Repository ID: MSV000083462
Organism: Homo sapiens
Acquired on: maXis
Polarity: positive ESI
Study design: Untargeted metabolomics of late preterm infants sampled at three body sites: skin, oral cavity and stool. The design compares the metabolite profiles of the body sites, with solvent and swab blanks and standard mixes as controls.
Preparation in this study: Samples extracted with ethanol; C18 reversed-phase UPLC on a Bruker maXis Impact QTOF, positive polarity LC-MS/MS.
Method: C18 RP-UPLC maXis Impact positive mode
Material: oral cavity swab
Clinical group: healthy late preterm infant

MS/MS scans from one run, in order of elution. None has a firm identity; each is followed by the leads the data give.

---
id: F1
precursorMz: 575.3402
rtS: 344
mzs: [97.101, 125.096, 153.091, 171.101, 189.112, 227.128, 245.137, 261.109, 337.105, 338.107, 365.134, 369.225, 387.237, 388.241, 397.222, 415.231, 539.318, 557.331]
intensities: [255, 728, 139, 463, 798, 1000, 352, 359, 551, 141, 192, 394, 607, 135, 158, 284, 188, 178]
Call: Best ion formula, uncertain: C29H51O11+.

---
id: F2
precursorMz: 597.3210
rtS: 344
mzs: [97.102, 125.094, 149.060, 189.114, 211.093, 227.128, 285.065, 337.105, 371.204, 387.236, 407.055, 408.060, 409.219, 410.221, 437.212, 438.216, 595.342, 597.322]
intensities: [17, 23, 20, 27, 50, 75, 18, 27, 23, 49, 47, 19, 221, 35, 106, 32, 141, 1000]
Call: Best ion formula, uncertain: C29H50NaO11+.

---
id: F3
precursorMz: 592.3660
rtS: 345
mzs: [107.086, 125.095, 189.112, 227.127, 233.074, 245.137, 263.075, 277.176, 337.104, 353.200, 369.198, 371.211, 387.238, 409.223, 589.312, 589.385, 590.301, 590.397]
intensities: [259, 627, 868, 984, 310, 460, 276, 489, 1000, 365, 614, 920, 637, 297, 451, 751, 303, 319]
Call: The ion is C29H54NO11+. This scan alone may not settle the call.

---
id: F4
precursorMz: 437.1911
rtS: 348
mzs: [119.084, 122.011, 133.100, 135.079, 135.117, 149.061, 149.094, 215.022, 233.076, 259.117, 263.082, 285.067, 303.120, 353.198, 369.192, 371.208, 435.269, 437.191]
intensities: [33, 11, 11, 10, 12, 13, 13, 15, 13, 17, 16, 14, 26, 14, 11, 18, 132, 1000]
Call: Best ion formula, uncertain: C24H30NaO6+. This scan alone may not settle the call.

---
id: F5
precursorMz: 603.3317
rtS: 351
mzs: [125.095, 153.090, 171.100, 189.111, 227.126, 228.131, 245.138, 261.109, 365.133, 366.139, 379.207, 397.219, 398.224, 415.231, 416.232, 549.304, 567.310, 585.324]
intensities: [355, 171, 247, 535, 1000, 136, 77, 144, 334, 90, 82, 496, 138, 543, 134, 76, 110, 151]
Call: Best ion formula, uncertain: C30H51O12+. Another ion of the same compound would help confirm this.

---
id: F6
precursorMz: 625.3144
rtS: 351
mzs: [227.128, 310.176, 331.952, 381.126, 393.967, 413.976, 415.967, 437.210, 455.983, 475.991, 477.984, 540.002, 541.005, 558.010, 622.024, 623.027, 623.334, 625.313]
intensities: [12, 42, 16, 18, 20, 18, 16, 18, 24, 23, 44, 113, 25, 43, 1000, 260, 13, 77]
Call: Best ion formula, uncertain: C30H50NaO12+. This scan alone may not settle the call. Some main peaks are unassigned, so the spectrum may be mixed.

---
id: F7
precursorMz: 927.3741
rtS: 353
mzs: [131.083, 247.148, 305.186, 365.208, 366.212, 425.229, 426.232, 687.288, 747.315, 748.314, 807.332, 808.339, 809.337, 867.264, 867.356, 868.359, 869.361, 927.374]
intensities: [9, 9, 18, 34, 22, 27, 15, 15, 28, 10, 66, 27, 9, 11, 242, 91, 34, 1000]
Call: Losses from the precursor: C2H4O2 to 867.356, C6H12O6 to 747.315.

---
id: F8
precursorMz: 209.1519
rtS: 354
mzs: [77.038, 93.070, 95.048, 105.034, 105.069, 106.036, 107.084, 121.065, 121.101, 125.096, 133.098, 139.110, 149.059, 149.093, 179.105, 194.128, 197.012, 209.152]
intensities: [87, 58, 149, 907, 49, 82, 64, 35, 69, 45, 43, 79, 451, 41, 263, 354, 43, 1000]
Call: Best ion formula, uncertain: C13H21O2+. This scan alone may not settle the call.

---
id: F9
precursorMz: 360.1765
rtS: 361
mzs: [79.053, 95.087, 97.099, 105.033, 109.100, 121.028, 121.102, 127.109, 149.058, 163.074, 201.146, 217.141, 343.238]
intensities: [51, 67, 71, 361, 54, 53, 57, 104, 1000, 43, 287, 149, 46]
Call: The ion is C20H26NO5+. This scan alone may not settle the call. Some main peaks are unassigned, so the spectrum may be mixed.

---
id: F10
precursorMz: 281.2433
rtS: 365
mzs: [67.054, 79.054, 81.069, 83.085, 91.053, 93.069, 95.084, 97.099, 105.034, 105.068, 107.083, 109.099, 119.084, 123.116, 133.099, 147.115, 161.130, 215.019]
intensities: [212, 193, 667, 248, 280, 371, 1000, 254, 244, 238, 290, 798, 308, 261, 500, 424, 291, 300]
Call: No confident match or formula.

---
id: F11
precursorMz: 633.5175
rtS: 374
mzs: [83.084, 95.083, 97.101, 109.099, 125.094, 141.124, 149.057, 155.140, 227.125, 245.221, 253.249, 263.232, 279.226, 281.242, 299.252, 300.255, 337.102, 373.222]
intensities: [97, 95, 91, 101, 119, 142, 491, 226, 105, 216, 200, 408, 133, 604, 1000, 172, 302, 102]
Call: Small ions: 97.101 C7H13+, 83.084 C6H11+.

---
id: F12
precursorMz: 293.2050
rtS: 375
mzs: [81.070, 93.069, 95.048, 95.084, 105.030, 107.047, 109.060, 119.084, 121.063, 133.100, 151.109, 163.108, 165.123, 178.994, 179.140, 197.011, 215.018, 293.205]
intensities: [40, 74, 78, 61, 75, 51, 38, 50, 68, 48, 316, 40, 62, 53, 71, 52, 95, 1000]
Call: Not annotated.

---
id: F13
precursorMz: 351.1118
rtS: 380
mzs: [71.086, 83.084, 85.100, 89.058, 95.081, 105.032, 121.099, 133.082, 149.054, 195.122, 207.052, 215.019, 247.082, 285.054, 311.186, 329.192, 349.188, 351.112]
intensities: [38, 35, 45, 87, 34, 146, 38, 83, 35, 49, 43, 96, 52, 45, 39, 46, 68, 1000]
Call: Small ions: 85.100 C6H13+, 83.084 C6H11+, 71.086 C5H11+.

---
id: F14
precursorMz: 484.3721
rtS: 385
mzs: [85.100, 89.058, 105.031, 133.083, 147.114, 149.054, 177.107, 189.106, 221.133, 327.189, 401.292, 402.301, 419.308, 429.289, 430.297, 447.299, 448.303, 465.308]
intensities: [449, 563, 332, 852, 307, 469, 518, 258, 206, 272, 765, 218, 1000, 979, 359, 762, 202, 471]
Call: Small ions: 85.100 C6H13+.

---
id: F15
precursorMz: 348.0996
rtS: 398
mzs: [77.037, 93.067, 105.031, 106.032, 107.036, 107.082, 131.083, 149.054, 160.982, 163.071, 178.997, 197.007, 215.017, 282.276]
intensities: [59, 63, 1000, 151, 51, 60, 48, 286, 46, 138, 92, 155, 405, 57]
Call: Formula candidates: C16H18N3O4S+, score 0.11.

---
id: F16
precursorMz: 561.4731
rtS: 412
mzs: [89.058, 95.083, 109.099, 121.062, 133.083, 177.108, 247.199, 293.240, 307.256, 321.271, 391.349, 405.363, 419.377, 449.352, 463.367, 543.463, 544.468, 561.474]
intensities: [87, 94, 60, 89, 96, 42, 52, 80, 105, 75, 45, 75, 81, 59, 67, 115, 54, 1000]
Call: Losses from the precursor: H2O to 543.463.

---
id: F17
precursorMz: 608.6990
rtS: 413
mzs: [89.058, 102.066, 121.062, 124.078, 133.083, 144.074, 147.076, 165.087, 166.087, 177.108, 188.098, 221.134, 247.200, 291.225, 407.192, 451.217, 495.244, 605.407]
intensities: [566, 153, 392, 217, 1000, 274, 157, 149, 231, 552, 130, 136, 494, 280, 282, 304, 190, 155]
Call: Small ions: 124.078 C7H10NO+, 89.058 C4H9O2+. Often a marker: 89.058 (polyethylene glycol unit); isomers are possible.

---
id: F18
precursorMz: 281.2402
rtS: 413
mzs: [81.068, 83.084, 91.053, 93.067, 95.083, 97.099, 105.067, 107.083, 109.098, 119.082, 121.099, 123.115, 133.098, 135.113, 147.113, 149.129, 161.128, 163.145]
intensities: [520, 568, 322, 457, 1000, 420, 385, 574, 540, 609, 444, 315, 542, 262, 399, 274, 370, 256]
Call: Not annotated.

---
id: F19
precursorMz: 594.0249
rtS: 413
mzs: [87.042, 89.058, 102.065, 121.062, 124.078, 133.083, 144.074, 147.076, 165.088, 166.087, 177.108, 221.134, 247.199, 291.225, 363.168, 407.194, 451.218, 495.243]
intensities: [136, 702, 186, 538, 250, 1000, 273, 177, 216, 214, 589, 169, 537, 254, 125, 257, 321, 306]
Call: Small ions: 124.078 C7H10NO+.

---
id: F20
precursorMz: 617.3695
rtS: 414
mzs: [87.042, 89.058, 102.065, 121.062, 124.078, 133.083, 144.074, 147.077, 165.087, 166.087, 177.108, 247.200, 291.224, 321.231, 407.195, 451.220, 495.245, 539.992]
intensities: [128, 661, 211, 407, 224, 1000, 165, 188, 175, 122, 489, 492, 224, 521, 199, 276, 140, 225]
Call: Small ions: 124.078 C7H10NO+, 89.058 C4H9O2+. Often a marker: 89.058 (polyethylene glycol unit); isomers are possible.

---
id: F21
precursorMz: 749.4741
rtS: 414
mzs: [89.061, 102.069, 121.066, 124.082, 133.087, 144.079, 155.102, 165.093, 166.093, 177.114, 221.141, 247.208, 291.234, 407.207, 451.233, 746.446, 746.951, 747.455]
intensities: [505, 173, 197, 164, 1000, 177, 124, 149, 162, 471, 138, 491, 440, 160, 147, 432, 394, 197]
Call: Small ions: 89.061 C4H9O2+. Often a marker: 89.061 (polyethylene glycol unit); isomers are possible.

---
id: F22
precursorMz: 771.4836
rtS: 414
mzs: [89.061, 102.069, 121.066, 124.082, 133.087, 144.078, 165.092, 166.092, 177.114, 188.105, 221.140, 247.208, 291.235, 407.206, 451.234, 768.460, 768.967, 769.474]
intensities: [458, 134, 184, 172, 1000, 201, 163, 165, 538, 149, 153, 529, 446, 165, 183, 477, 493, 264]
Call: Small ions: 89.061 C4H9O2+. Often a marker: 89.061 (polyethylene glycol unit); isomers are possible.

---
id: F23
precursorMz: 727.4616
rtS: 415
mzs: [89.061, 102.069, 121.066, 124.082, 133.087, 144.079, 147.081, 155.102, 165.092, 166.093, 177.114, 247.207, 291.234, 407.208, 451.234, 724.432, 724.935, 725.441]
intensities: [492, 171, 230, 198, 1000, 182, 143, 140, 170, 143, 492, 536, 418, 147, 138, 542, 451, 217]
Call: Small ions: 89.061 C4H9O2+. Often a marker: 89.061 (polyethylene glycol unit); isomers are possible.

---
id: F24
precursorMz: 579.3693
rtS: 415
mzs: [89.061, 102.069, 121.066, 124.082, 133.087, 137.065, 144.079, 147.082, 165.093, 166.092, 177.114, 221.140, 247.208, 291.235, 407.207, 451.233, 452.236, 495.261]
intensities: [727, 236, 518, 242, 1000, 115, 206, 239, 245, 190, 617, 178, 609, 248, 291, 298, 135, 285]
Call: Small ions: 89.061 C4H9O2+. Often a marker: 89.061 (polyethylene glycol unit); isomers are possible.

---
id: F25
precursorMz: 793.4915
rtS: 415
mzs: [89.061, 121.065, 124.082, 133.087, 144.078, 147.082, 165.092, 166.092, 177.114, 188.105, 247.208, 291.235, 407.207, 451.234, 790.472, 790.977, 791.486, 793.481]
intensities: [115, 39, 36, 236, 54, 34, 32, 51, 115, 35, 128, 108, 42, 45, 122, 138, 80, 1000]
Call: Small ions: 89.061 C4H9O2+. Often a marker: 89.061 (polyethylene glycol unit); isomers are possible.
